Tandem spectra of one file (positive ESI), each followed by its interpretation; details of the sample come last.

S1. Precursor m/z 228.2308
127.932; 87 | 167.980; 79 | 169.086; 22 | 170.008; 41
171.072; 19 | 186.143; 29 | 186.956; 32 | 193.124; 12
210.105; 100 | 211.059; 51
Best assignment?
Tentative composition C14H30NO+. This scan alone may not settle the call. Much of the strong signal is not assigned to this ion. Eluted at 5119 s.

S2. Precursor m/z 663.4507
439.203; 13 = C26H32O4P+ | 495.265; 100 = C30H40O4P+ | 551.327; 73 = C34H48O4P+ | 607.390; 20 = C38H56O4P+ (C4H8 lost)
663.453; 2 = C42H64O4P+ (precursor)
Which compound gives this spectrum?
[M+H]+ of C42H63O4P; best candidate, uncertain: Tris(2,4-di-tert-butylphenyl)phosphate, CC(C)(C)c1ccc(OP(=O)(Oc2ccc(C(C)(C)C)cc2C(C)(C)C)Oc2ccc(C(C)(C)C)cc2C(C)(C)C)c(C(C)(C)C)c1. Class: Organic phosphoric acids and derivatives. Eluted at 5123 s.
Ranked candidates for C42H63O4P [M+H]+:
  0.54 Tris(2,4-di-tert-butylphenyl)phosphate, CC(C)(C)c1ccc(OP(=O)(Oc2ccc(C(C)(C)C)cc2C(C)(C)C)Oc2ccc(C(C)(C)C)cc2C(C)(C)C)c(C(C)(C)C)c1
  0.04 tris(3,5-ditert-butylphenyl) phosphate, CC(C)(C)c1cc(OP(=O)(Oc2cc(C(C)(C)C)cc(C(C)(C)C)c2)Oc2cc(C(C)(C)C)cc(C(C)(C)C)c2)cc(C(C)(C)C)c1
  0.42 not listed

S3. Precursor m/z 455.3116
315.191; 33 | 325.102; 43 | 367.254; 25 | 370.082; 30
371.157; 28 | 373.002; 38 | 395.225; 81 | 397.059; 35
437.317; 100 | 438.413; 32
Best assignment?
Tentative composition C27H44NaO4+. Another ion of the same compound would help confirm this. Eluted at 5126 s.

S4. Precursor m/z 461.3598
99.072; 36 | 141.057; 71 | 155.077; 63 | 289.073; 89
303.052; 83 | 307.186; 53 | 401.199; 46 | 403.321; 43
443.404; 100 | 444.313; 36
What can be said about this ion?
Tentative composition C29H49O4+. This scan alone may not settle the call. Much of the strong signal is not assigned to this ion. Eluted at 5131 s.

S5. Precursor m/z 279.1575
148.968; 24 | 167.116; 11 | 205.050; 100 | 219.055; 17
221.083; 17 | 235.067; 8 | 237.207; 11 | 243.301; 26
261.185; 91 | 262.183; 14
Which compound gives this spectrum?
Ion formula C16H23O4+; adduct and structure open. This scan alone may not settle the call. Much of the strong signal is not assigned to this ion. Eluted at 5135 s.

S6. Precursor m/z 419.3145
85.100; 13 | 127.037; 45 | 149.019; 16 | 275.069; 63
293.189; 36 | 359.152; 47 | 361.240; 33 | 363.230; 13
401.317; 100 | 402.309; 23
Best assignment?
Tentative composition C26H43O4+. This scan alone may not settle the call. Much of the strong signal is not assigned to this ion. Eluted at 5138 s.

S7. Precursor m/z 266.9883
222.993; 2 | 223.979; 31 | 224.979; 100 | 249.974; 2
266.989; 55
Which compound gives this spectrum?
Reads as inorganic or metal-containing ion. Eluted at 5144 s.

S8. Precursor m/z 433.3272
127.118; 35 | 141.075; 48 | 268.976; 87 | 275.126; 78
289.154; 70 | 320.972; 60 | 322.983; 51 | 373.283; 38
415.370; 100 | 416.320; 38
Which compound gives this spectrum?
Tentative composition C27H45O4+. This scan alone may not settle the call. Much of the strong signal is not assigned to this ion. Eluted at 5148 s.

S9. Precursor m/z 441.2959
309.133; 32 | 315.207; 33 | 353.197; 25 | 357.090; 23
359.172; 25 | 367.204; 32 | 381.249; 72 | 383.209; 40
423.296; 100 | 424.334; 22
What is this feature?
Tentative composition C26H42NaO4+. This scan alone may not settle the call. Eluted at 5150 s.

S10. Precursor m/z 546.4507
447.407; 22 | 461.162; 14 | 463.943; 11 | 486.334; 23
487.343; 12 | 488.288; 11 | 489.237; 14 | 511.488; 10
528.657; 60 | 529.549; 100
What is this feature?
Tentative composition C34H60NO4+. This scan alone may not settle the call. Much of the strong signal is not assigned to this ion. Eluted at 5152 s.

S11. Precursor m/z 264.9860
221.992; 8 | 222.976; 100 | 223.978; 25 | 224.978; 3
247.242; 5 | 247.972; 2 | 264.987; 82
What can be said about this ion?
Tentative formulas, best first: C4H11O9P2+ (score 0.12, explains 29%). Neutral losses: C2H2O to 222.976. Eluted at 5156 s.

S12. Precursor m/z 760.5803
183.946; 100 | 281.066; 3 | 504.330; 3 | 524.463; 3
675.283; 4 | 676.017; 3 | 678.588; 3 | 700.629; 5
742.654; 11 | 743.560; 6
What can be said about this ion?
Ion formula C42H83NO8P+; adduct and structure open. This scan alone may not settle the call. Much of the strong signal is not assigned to this ion. Eluted at 5161 s.

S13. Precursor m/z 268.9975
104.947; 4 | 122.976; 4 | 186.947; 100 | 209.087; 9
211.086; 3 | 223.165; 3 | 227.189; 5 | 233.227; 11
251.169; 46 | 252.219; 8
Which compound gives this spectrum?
Probably not a sample metabolite as such: salt cluster ion, C6H9O6Na4+. This scan alone may not settle the call. Eluted at 5163 s.

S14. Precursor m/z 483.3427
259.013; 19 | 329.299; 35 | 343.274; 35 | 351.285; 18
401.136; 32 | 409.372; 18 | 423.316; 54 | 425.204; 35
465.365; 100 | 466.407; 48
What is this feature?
Tentative composition C29H48NaO4+. Another ion of the same compound would help confirm this. Eluted at 5177 s.

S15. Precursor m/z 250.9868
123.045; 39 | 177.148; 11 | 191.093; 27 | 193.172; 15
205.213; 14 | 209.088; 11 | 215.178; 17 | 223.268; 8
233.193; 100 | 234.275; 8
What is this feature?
Reads as inorganic or metal-containing ion. This scan alone may not settle the call. Eluted at 5178 s.

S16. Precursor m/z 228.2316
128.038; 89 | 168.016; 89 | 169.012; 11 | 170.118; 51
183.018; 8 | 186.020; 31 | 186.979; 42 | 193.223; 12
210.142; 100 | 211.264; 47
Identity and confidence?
Tentative composition C14H30NO+. This scan alone may not settle the call. Much of the strong signal is not assigned to this ion. Eluted at 5179 s.

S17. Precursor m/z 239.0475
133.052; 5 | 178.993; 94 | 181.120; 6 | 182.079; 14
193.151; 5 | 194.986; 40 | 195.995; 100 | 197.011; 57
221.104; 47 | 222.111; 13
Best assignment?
Reads as inorganic or metal-containing ion. This scan alone may not settle the call. Eluted at 5180 s.

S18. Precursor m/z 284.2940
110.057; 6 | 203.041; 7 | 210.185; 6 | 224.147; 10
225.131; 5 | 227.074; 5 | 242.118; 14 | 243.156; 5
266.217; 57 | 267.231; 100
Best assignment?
Tentative composition C18H38NO+. This scan alone may not settle the call. Much of the strong signal is not assigned to this ion. Eluted at 5187 s.

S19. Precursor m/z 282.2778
95.085; 8 = C7H11+ | 97.101; 12 = C7H13+ | 111.117; 9 = C8H15+ | 114.091; 10 = C6H12NO+
128.107; 9 = C7H14NO+ | 135.117; 11 = C10H15+ | 149.133; 10 = C11H17+ | 247.242; 37 = C18H31+ (H2O + NH3 lost)
265.253; 33 = C18H33O+ (NH3 lost) | 282.279; 100 = C18H36NO+ (precursor)
Which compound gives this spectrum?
A weak lead: FA 18:1 amide, C18H35NO, [M+H]+. Eluted at 5190 s.

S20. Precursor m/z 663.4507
439.203; 13 = C26H32O4P+ | 495.265; 100 = C30H40O4P+ | 551.327; 74 = C34H48O4P+ | 607.390; 21 = C38H56O4P+ (C4H8 lost)
Which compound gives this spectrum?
[M+H]+ of C42H63O4P; best candidate, uncertain: Tris(2,4-di-tert-butylphenyl)phosphate, CC(C)(C)c1ccc(OP(=O)(Oc2ccc(C(C)(C)C)cc2C(C)(C)C)Oc2ccc(C(C)(C)C)cc2C(C)(C)C)c(C(C)(C)C)c1. Class: Organic phosphoric acids and derivatives. Eluted at 5192 s.
Ranked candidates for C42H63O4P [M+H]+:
  0.54 Tris(2,4-di-tert-butylphenyl)phosphate, CC(C)(C)c1ccc(OP(=O)(Oc2ccc(C(C)(C)C)cc2C(C)(C)C)Oc2ccc(C(C)(C)C)cc2C(C)(C)C)c(C(C)(C)C)c1
  0.04 tris(3,5-ditert-butylphenyl) phosphate, CC(C)(C)c1cc(OP(=O)(Oc2cc(C(C)(C)C)cc(C(C)(C)C)c2)Oc2cc(C(C)(C)C)cc(C(C)(C)C)c2)cc(C(C)(C)C)c1
  0.42 not listed

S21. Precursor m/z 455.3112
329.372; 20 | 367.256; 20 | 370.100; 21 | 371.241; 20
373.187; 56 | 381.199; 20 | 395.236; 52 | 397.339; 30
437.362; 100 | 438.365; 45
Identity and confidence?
Tentative composition C27H44NaO4+. Another ion of the same compound would help confirm this. Eluted at 5195 s.

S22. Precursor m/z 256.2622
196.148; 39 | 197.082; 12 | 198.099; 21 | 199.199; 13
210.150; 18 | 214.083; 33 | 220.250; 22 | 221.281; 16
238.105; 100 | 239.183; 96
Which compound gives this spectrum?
Tentative composition C16H34NO+. Much of the strong signal is not assigned to this ion. Eluted at 5198 s.

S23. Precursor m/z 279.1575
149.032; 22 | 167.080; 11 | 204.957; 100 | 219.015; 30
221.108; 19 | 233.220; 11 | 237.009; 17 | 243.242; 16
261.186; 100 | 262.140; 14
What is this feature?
Ion formula C16H23O4+; adduct and structure open. This scan alone may not settle the call. Much of the strong signal is not assigned to this ion. Eluted at 5200 s.

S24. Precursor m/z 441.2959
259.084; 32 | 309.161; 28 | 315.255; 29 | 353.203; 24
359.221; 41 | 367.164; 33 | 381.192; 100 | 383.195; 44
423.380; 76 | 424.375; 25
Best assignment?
Tentative composition C26H42NaO4+. Another ion of the same compound would help confirm this. Eluted at 5218 s.

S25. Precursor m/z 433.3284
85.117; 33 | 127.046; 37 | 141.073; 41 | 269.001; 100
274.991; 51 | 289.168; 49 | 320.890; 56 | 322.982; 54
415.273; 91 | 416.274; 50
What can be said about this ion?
Tentative composition C27H45O4+. This scan alone may not settle the call. Much of the strong signal is not assigned to this ion. Eluted at 5219 s.

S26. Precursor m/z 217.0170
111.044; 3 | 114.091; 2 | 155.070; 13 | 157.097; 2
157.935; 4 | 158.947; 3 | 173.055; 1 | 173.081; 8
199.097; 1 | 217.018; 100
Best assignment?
Not annotated. Eluted at 5224 s.

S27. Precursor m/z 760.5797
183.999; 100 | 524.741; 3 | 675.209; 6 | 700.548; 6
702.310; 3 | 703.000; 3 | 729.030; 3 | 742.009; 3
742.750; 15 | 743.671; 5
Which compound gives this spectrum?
Tentative composition C42H83NO8P+. This scan alone may not settle the call. Eluted at 5230 s.

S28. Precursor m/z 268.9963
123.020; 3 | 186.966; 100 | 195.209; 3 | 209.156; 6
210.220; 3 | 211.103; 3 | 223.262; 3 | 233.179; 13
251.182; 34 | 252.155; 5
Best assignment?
Probably not a sample metabolite as such: salt cluster ion, C6H9O6Na4+. This scan alone may not settle the call. Eluted at 5232 s.

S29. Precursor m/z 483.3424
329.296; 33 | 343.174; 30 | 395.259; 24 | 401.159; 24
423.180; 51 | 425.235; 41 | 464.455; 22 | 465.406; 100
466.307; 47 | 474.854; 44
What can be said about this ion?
Tentative composition C29H48NaO4+. Another ion of the same compound would help confirm this. Eluted at 5246 s.

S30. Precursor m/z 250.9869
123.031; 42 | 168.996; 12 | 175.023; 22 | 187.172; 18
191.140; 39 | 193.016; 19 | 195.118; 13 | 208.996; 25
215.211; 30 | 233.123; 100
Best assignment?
Reads as inorganic or metal-containing ion. This scan alone may not settle the call. Eluted at 5248 s.

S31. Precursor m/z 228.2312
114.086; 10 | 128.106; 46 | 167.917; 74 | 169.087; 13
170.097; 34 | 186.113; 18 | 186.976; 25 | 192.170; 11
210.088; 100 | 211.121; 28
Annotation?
Tentative composition C14H30NO+. Much of the strong signal is not assigned to this ion. Eluted at 5250 s.

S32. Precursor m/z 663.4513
439.203; 12 = C26H32O4P+ | 495.265; 100 = C30H40O4P+ | 551.327; 71 = C34H48O4P+ | 607.390; 20 = C38H56O4P+ (C4H8 lost)
663.454; 2 = C42H64O4P+ (precursor)
What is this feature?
[M+H]+ of C42H63O4P; best candidate, uncertain: Tris(2,4-di-tert-butylphenyl)phosphate, CC(C)(C)c1ccc(OP(=O)(Oc2ccc(C(C)(C)C)cc2C(C)(C)C)Oc2ccc(C(C)(C)C)cc2C(C)(C)C)c(C(C)(C)C)c1. Class: Organic phosphoric acids and derivatives. Eluted at 5252 s.
Ranked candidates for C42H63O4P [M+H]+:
  0.54 Tris(2,4-di-tert-butylphenyl)phosphate, CC(C)(C)c1ccc(OP(=O)(Oc2ccc(C(C)(C)C)cc2C(C)(C)C)Oc2ccc(C(C)(C)C)cc2C(C)(C)C)c(C(C)(C)C)c1
  0.04 tris(3,5-ditert-butylphenyl) phosphate, CC(C)(C)c1cc(OP(=O)(Oc2cc(C(C)(C)C)cc(C(C)(C)C)c2)Oc2cc(C(C)(C)C)cc(C(C)(C)C)c2)cc(C(C)(C)C)c1
  0.42 not listed

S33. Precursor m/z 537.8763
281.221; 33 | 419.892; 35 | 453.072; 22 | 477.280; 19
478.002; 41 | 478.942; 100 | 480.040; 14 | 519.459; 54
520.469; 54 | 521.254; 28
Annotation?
Reads as inorganic or metal-containing ion. This scan alone may not settle the call. Eluted at 5254 s.

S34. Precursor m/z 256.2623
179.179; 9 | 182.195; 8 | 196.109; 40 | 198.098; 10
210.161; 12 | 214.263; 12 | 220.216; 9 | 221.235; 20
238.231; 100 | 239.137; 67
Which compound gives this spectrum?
Tentative composition C16H34NO+. Much of the strong signal is not assigned to this ion. Eluted at 5257 s.

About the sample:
Organism or sample type: Homo sapiens
Acquired on: LTQ Orbitrap Velos
Study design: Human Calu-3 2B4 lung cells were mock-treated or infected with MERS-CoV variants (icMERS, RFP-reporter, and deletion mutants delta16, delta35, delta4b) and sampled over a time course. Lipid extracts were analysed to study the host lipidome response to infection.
Material: Calu-3 2B4 cells
Treatment: mock infection
Method: lipidomics, positive mode
Time: 12 hours
Data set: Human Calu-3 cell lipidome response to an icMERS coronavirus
